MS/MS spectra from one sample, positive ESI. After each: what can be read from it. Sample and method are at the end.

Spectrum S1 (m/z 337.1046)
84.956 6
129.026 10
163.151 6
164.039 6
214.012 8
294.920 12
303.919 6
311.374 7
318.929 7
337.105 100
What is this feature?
Best ion formula, uncertain: C18H18NaO5+. Another ion of the same compound would help confirm this. Retention time: 5.7 min.

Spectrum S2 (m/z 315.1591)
93.068 17
107.082 13
135.117 57 C10H15+
149.060 42 C9H9O2+
153.127 13 C10H17O+
163.039 100 C9H7O3+
189.055 17 C11H9O3+
215.070 13 C13H11O3+
227.070 14 C14H11O3+ (loss of C5H12O)
298.158 14
Annotation?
Likely formula C19H22O4 ([M+H]+, ion C19H23O4+). Retention time: 5.7 min.
Candidates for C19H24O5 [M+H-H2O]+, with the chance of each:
  Marmin, CC(=CCOc1ccc2ccc(=O)oc2c1)CCC(O)C(C)(C)O (10%)
  none of these (90%)

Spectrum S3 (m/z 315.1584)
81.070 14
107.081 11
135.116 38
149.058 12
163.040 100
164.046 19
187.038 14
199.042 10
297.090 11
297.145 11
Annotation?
Composition C19H23O4+; not identified further. A better scan would help confirm this. Retention time: 5.8 min.

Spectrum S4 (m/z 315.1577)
135.116 22 C10H15+
149.058 100 C9H9O2+
163.039 42 C9H7O3+
177.021 13
183.082 12 C13H11O+
216.057 12
231.078 18 C17H11O+ (loss of C2H12O3)
245.044 12
258.930 13
297.152 17
Which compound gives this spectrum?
Best ion formula, uncertain: C19H23O4+. Retention time: 5.8 min.

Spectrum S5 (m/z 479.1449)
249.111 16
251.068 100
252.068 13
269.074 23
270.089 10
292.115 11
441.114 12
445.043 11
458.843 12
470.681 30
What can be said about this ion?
Composition C28H24NaO6+; not identified further. A better scan would help confirm this. Retention time: 5.8 min.

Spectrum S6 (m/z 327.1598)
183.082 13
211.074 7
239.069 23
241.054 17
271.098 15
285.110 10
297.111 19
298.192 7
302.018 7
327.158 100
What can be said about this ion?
Composition C20H23O4+; not identified further. Retention time: 5.9 min.

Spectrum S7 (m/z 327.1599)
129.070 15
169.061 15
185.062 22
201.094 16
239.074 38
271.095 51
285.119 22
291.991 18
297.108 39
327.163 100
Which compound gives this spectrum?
Low-mass fragments fit 129.070 C10H9+. Retention time: 5.9 min.

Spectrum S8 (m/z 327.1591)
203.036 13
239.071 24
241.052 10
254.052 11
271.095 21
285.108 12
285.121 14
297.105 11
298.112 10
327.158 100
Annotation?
Precursor loses C4H8 to 271.095. Retention time: 5.9 min.

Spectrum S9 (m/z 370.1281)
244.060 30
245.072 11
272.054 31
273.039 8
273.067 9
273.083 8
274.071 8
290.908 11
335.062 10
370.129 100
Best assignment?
Best ion formula, uncertain: C20H20NO6+. Retention time: 5.9 min.

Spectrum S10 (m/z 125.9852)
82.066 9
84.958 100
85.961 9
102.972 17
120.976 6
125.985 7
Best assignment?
Reads as calcium adduct ion (CaC3H4NO2+). A better scan would help confirm this. Retention time: 5.9 min.

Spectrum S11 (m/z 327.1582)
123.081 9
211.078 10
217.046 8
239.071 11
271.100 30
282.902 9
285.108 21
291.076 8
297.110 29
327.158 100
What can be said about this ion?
Best ion formula, uncertain: C20H23O4+. Retention time: 5.9 min.

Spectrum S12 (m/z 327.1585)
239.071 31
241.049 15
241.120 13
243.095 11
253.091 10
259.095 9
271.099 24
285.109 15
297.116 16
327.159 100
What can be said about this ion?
Composition C20H23O4+; not identified further. Retention time: 6.0 min.

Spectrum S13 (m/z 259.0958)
201.054 6 C12H9O3+ (loss of C3H6O)
202.081 4
217.047 7
227.069 16 C14H11O3+ (loss of CH4O)
229.049 21 C13H9O4+ (loss of C2H6)
243.065 4 C14H11O4+ (loss of CH4)
244.073 6
248.936 5
257.160 3
259.098 100 C15H15O4+ precursor
What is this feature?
Likely formula C15H14O4 ([M+H]+, ion C15H15O4+). Retention time: 6.0 min.
Candidates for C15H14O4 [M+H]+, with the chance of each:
  Xanthoxyletin, COc1c2c(cc3oc(=O)ccc13)OC(C)(C)C=C2 (34%)
  5-Methoxyseselin, COc1cc2c(c3oc(=O)ccc13)C=CC(C)(C)O2 (7%)
  Alloxanthoxyletin, COc1cc2oc(=O)ccc2c2c1C=CC(C)(C)O2 (6%)
  none of these (53%)

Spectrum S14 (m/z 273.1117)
119.049 12 C8H7O+
163.038 100 C9H7O3+
164.044 15
192.149 7
192.905 8
230.088 7
234.042 10
234.950 23
252.956 10
261.927 8
Which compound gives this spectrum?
Best ion formula, uncertain: C16H17O4+. Retention time: 6.0 min.

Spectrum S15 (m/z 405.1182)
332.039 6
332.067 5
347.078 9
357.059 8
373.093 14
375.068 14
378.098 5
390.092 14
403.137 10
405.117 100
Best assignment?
Likely formula C20H20O9 ([M+H]+, ion C20H21O9+). Retention time: 6.0 min.

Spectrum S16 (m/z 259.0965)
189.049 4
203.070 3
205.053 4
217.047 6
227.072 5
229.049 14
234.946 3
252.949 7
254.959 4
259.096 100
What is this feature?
Composition C15H15O4+; not identified further. Retention time: 6.0 min.

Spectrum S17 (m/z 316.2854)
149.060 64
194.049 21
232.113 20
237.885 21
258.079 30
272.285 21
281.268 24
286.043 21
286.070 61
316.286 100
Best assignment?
Best ion formula, uncertain: C18H38NO3+. Retention time: 6.0 min.

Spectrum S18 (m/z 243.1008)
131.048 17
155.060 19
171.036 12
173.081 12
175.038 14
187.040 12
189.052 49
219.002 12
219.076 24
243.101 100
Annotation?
Composition C15H15O3+; not identified further. A better scan would help confirm this. Some main peaks are unassigned, so the spectrum may be mixed. Retention time: 6.0 min.

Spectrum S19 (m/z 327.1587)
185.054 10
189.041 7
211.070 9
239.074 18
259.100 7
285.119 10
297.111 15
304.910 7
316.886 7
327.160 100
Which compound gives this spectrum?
Composition C20H23O4+; not identified further. A better scan would help confirm this. Retention time: 6.1 min.

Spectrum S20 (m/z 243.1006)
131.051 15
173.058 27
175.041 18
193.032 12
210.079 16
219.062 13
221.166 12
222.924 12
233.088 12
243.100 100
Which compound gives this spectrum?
Composition C15H15O3+; not identified further. A better scan would help confirm this. Retention time: 6.1 min.

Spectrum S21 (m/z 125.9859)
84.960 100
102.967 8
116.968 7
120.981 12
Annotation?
Reads as calcium adduct ion (CaC3H4NO2+). Retention time: 6.1 min.

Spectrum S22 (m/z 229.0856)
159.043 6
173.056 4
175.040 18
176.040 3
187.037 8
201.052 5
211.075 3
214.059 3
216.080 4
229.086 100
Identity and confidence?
Composition C14H13O3+; not identified further. A better scan would help confirm this. Retention time: 6.1 min.

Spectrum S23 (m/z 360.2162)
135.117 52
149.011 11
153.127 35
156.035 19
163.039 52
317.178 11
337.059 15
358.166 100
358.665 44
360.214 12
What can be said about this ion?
Best ion formula, uncertain: C21H30NO4+. Some main peaks are unassigned, so the spectrum may be mixed. Retention time: 6.2 min.

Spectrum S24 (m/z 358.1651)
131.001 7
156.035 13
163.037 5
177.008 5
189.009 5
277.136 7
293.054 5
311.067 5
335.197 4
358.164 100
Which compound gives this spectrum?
Best ion formula, uncertain: C20H24NO5+. A better scan would help confirm this. Retention time: 6.2 min.

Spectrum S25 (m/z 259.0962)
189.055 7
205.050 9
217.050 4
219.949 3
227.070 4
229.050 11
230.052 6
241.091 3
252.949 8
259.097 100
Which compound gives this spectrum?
Composition C15H15O4+; not identified further. Retention time: 6.2 min.

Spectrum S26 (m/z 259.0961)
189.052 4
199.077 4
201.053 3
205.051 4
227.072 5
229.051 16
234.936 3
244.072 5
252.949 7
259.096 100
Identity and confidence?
[M+H]+ of C15H14O4; a weak lead is Xanthoxyletin, COc1c2c(cc3oc(=O)ccc13)OC(C)(C)C=C2 or something close to it. Retention time: 6.3 min.

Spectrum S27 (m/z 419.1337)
331.048 5
343.086 5
346.067 4
361.092 4 C18H17O8+ (loss of C3H6O)
371.078 5 C19H15O8+ (loss of C2H8O)
374.065 5
389.085 33 C19H17O9+ (loss of C2H6)
390.093 10
404.112 10
419.132 100 C21H23O9+ precursor
What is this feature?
[M+H]+ of C21H22O9; a weak lead is 7-Hydroxy-3,3',4',5,6,8-hexamethoxyflavone, COc1ccc(-c2oc3c(OC)c(O)c(OC)c(OC)c3c(=O)c2OC)cc1OC or something close to it. Class: Flavonoids. Retention time: 6.3 min.
Candidates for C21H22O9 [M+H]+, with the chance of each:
  COc1ccc(-c2oc3c(OC)c(OC)c(OC)c(O)c3c(=O)c2OC)cc1OC (30%)
  Natsudaidain, COc1ccc(-c2oc3c(OC)c(OC)c(OC)c(OC)c3c(=O)c2O)cc1OC (7%)
  7-Hydroxy-3,3',4',5,6,8-hexamethoxyflavone, COc1ccc(-c2oc3c(OC)c(O)c(OC)c(OC)c3c(=O)c2OC)cc1OC (5%)
  Gardenin A, COc1cc(-c2cc(=O)c3c(O)c(OC)c(OC)c(OC)c3o2)cc(OC)c1OC (3%)
  none of these (55%)

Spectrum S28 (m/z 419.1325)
343.047 2
343.079 4 C18H15O7+ (loss of C3H8O2)
361.093 3 C18H17O8+ (loss of C3H6O)
371.070 3
386.101 3
389.086 22 C19H17O9+ (loss of C2H6)
390.092 5
403.108 2
404.105 6
419.133 100 C21H23O9+ precursor
Identity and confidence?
[M+H]+ of C21H22O9; a weak lead is 7-Hydroxy-3,3',4',5,6,8-hexamethoxyflavone, COc1ccc(-c2oc3c(OC)c(O)c(OC)c(OC)c3c(=O)c2OC)cc1OC or something close to it. Class: Flavonoids. Retention time: 6.3 min.
Candidates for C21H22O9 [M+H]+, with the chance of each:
  COc1ccc(-c2oc3c(OC)c(OC)c(OC)c(O)c3c(=O)c2OC)cc1OC (30%)
  Natsudaidain, COc1ccc(-c2oc3c(OC)c(OC)c(OC)c(OC)c3c(=O)c2O)cc1OC (7%)
  7-Hydroxy-3,3',4',5,6,8-hexamethoxyflavone, COc1ccc(-c2oc3c(OC)c(O)c(OC)c(OC)c3c(=O)c2OC)cc1OC (5%)
  Gardenin A, COc1cc(-c2cc(=O)c3c(O)c(OC)c(OC)c(OC)c3o2)cc(OC)c1OC (3%)
  none of these (55%)

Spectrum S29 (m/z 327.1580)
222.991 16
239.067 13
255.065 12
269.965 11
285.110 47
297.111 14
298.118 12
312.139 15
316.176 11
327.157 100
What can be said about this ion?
Best ion formula, uncertain: C20H23O4+. Retention time: 6.3 min.

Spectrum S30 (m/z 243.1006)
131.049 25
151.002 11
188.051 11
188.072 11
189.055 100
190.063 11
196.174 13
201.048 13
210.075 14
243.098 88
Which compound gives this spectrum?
Tentative formulas, best first: C15H15O3+, score 0.49. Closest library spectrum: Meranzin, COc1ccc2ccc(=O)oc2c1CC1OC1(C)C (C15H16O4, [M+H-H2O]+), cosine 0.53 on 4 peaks; too weak to name it. Retention time: 6.3 min.

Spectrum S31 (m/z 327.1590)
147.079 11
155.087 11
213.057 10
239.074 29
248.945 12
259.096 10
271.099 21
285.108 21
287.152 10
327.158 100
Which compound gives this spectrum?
Best ion formula, uncertain: C20H23O4+. Retention time: 6.3 min.

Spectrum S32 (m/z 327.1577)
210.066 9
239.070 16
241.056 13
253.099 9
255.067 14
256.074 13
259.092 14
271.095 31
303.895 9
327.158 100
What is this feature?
Best ion formula, uncertain: C20H23O4+. Retention time: 6.4 min.

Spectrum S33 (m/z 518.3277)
125.001 7 C2H6O4P+
135.124 4
166.059 4
184.041 3
184.072 100 C5H15NO4P+
185.074 11
261.220 4
439.852 4
500.318 5
518.327 49 C26H49NO7P+ precursor
What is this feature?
Best ion formula, uncertain: C26H49NO7P+. Class: Glycerophospholipids. Retention time: 6.4 min.

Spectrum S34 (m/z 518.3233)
107.085 5 C8H11+
124.997 5
163.154 5
184.073 100 C5H15NO4P+
185.071 6
195.071 5
261.232 4
262.220 7
507.513 3
518.326 45 C26H49NO7P+ precursor
Best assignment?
Likely formula C26H48NO7P ([M+H]+, ion C26H49NO7P+). Class: Glycerophospholipids. Retention time: 6.4 min.

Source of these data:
Species: Citrus sinensis
MS platform: maXis 4G
Preparation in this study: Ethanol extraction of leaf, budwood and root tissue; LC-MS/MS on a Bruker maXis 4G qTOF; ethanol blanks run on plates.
This injection: material: Leaf; extract: ethanol; genotype: rootstock 897 (Cleo x Flying Dragon Trifoliate); disease rating: 2; setting: orchard grove; health: Survivor; strain: Ruby Red scion
Study: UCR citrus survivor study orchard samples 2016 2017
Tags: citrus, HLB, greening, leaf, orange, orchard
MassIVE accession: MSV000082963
